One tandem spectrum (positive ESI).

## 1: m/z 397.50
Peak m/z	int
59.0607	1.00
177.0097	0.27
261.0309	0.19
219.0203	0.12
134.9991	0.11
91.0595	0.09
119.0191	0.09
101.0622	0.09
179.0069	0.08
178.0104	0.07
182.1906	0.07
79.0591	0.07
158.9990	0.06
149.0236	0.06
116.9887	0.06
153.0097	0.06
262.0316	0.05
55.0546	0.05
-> Likely inorganic or metal-containing ion. This scan alone may not settle the call. tR 247 s.

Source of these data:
Species named by the depositors: Air samples (PM2.5)
Acquired on: Q Exactive HF-X
Material: PM2.5 air particulate
Extract: water (water-soluble organic compounds)
Project: MCOH LC-Orbitrap HRMS ESI+ WSOC Dataset
